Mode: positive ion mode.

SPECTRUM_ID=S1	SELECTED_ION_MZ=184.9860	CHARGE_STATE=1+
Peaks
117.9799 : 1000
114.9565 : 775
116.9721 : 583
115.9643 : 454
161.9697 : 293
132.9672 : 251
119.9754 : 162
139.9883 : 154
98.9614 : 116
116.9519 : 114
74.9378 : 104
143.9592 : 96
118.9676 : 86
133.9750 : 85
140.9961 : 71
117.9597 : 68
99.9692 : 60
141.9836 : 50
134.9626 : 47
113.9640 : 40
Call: Likely inorganic or metal-containing ion. (p = 0.80). Elutes at 8.3 min.

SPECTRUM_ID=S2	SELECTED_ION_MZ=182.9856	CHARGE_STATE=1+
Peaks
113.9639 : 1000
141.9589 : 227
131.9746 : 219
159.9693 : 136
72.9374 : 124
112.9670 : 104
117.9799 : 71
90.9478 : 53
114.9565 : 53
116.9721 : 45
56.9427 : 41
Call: Likely inorganic or metal-containing ion. (p = 0.80). Elutes at 8.3 min.

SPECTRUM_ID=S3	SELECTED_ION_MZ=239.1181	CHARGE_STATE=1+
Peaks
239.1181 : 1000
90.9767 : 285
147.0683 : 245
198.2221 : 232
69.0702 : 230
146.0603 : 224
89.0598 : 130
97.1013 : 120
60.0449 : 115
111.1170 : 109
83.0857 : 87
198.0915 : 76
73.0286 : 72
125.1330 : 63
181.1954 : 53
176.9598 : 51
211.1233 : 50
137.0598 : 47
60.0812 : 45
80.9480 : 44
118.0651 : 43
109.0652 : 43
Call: Best ion formula, uncertain: C15H15N2O+. A better scan would help confirm this. Elutes at 8.3 min.

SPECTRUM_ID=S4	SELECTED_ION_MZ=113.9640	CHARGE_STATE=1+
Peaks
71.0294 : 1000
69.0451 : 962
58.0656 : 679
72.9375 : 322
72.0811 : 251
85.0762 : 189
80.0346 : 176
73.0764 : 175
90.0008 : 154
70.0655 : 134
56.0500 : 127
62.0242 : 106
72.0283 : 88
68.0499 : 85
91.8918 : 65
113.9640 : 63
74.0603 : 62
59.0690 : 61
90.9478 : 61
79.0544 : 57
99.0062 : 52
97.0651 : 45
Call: Not annotated. Elutes at 8.4 min.

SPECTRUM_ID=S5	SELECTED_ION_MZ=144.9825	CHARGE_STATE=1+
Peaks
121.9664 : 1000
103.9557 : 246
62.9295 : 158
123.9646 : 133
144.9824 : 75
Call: Likely inorganic or metal-containing ion. (p = 0.80). Elutes at 8.4 min.

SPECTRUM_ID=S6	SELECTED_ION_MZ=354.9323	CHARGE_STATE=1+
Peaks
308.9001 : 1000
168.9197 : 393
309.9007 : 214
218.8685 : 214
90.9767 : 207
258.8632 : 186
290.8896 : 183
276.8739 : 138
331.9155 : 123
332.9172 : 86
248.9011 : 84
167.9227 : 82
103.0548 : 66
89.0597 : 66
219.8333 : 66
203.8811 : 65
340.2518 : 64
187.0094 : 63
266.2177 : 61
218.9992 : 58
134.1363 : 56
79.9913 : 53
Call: Likely inorganic or metal-containing ion. (p = 0.80). Elutes at 8.4 min.

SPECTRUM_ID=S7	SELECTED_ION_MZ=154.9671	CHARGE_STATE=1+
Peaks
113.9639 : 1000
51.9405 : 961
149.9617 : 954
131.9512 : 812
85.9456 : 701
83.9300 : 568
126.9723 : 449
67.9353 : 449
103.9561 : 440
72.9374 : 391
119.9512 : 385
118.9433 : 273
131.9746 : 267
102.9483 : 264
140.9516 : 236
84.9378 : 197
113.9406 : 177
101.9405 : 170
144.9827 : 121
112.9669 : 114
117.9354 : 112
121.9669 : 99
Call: Likely inorganic or metal-containing ion. (p = 0.80). Elutes at 8.4 min.

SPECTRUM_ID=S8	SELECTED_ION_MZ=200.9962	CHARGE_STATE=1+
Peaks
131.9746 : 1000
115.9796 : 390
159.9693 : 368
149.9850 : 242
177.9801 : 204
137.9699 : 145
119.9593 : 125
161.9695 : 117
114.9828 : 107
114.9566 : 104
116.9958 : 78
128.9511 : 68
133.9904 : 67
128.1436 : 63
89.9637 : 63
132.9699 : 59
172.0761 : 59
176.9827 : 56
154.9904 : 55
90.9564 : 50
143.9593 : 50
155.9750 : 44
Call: Likely inorganic or metal-containing ion. (p = 0.80). Elutes at 8.4 min.

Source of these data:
Mass spectrometer: Q Exactive
Study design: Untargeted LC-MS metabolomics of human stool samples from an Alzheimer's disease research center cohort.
Run details: run type: blank
Title: U19 Stanford ADRC Samples
Tags: metabolomics, stool samples
